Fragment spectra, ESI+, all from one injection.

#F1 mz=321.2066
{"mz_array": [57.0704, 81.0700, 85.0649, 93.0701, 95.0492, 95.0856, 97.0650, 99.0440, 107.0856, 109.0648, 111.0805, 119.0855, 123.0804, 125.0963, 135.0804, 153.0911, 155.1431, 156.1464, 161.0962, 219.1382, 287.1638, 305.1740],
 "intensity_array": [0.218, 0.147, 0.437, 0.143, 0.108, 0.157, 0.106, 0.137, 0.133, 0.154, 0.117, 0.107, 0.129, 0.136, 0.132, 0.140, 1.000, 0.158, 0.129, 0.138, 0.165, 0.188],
 "label": ["C4H9+", "C6H9+", "C5H9O+", "C7H9+", "C6H7O+", "C7H11+", "C6H9O+", "C5H7O2+", "C8H11+", "C7H9O+", "C7H11O+", "C9H11+", "", "", "C9H11O+", "C9H13O2+", "C10H19O+", "", "C11H13O+", "C14H19O2+", "C18H23O3+ (loss of CH6O)", "C18H25O4+ (loss of CH4)"]}
Identity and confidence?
Likely formula C19H28O4 ([M+H]+, ion C19H29O4+). Estimated probability 0.74. tR 3.8 min.

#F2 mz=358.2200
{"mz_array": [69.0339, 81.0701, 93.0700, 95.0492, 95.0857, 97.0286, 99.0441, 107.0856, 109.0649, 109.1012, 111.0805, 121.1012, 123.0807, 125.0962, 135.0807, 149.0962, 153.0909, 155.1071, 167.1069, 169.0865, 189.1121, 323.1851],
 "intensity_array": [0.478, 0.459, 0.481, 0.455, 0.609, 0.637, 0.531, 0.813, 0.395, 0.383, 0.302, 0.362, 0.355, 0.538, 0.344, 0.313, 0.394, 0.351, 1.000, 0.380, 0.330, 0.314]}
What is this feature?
Low-mass fragments fit 155.1071 C9H15O2+, 149.0962 C10H13O+, 135.0807 C9H11O+, 111.0805 C7H11O+, 109.1012 C8H13+, 109.0649 C7H9O+, 107.0856 C8H11+, 99.0441 C5H7O2+, 97.0286 C5H5O2+, 95.0857 C7H11+, 95.0492 C6H7O+, 93.0700 C7H9+, 81.0701 C6H9+, 69.0339 C4H5O+. Ranked ion formulas (unconfirmed): C16H33NNaO6+, score 0.14. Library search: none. tR 4.0 min.

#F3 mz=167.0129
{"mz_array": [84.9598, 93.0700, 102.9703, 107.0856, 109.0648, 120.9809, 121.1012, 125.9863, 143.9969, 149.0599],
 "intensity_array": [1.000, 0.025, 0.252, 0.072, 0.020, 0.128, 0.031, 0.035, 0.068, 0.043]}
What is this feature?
Likely inorganic or metal-containing ion. Estimated probability 0.80. tR 3.7 min.

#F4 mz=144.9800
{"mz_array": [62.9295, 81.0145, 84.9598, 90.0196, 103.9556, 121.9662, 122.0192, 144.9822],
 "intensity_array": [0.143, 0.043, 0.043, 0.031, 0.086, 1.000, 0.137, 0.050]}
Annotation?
Likely inorganic or metal-containing ion. Estimated probability 0.80. tR 3.8 min.

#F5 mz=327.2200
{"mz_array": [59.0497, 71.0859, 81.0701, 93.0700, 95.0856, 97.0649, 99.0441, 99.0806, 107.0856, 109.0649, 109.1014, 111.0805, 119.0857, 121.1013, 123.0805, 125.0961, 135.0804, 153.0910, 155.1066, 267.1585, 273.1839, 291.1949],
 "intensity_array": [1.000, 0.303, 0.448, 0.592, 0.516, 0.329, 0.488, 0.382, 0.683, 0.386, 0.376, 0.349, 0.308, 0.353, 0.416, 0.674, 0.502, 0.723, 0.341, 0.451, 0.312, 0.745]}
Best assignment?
Low-mass fragments fit 119.0857 C9H11+, 111.0805 C7H11O+, 109.1014 C8H13+, 109.0649 C7H9O+, 107.0856 C8H11+, 99.0806 C6H11O+, 99.0441 C5H7O2+, 97.0649 C6H9O+, 95.0856 C7H11+, 93.0700 C7H9+, 81.0701 C6H9+, 71.0859 C5H11+, 59.0497 C3H7O+. Formula: undetermined. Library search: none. tR 3.7 min.

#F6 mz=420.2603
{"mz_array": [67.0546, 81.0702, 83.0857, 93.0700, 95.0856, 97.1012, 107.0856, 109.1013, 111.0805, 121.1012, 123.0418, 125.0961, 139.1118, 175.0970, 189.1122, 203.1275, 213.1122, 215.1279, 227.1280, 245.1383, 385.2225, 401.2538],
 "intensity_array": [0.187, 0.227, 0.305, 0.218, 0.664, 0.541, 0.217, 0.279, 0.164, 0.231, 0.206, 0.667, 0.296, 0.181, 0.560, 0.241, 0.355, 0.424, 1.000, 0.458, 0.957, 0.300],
 "label": ["C5H7+", "C6H9+", "C6H11+", "C7H9+", "C7H11+", "C7H13+", "C8H11+", "C8H13+", "C7H11O+", "", "", "", "C9H15O+", "C8H15O4+", "C9H17O4+", "C10H19O4+", "C11H17O4+", "C11H19O4+", "C12H19O4+", "C12H21O5+", "C20H33O7+ (loss of H2O + NH3)", ""]}
What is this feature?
Ion formula probably C20H38NO8+. tR 4.1 min.

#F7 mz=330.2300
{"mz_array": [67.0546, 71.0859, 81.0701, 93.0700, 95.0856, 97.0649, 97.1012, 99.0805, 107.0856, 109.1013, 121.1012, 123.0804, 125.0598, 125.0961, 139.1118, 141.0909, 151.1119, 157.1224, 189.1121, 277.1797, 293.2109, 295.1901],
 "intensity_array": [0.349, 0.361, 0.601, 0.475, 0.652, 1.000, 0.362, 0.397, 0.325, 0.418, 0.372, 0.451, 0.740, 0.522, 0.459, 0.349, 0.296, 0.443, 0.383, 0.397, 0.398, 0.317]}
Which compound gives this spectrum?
Low-mass fragments fit 151.1119 C10H15O+, 139.1118 C9H15O+, 125.0598 C7H9O2+, 109.1013 C8H13+, 107.0856 C8H11+, 99.0805 C6H11O+, 97.1012 C7H13+, 97.0649 C6H9O+, 95.0856 C7H11+, 93.0700 C7H9+, 81.0701 C6H9+, 71.0859 C5H11+, 67.0546 C5H7+. Ranked ion formulas (unconfirmed): C16H33N3O2P+, score 0.21. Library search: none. tR 4.1 min.

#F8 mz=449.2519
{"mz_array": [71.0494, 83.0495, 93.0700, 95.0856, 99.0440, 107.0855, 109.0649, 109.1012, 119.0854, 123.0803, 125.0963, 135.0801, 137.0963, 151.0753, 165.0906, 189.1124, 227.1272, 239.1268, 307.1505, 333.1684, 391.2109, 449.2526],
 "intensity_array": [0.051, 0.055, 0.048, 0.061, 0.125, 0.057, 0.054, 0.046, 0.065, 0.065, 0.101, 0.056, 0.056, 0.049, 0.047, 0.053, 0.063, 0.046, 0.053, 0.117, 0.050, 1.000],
 "label": ["C4H7O+", "C5H7O+", "C7H9+", "C7H11+", "C5H7O2+", "C8H11+", "C7H9O+", "C8H13+", "C9H11+", "", "", "C9H11O+", "C9H13O+", "C9H11O2+", "C10H13O2+", "C9H17O4+", "C12H19O4+", "C13H19O4+", "", "C19H25O5+", "C22H31O6+ (loss of C3H6O)", "C25H37O7+ precursor"]}
Annotation?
Likely Androsterone glucuronide, CC12CCC3C(CCC4CC(OC5OC(C(=O)O)C(O)C(O)C5O)CCC43C)C1CCC2=O or a close isomer (C25H38O8, [M+H-H2O]+). A better scan would help confirm this. Estimated probability 0.75. tR 3.9 min.
Chance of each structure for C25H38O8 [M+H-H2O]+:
- Androsterone glucuronide, CC12CCC3C(CCC4CC(OC5OC(C(=O)O)C(O)C(O)C5O)CCC43C)C1CCC2=O 0.47
- CC12CCC3C(CCC4CC(OC(=O)C(O)C(O)C(O)C(O)C=O)CCC43C)C1CCC2=O 0.04
- 5alpha-dihydrotestosterone 17-O-(beta-glucuronate), CC12CCC(=O)CC1CCC1C2CCC2(C)C(OC3OC(C(=O)O)C(O)C(O)C3O)CCC12 0.04
- other 0.45

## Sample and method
Source: Homo sapiens
Acquired on: Q Exactive
Material: vagina
Method: C18 positive ESI, Q Exactive
Clinical group: healthy
Extract: ethanol-water (9:1)
Project: Amerindians UrbanizationGradient
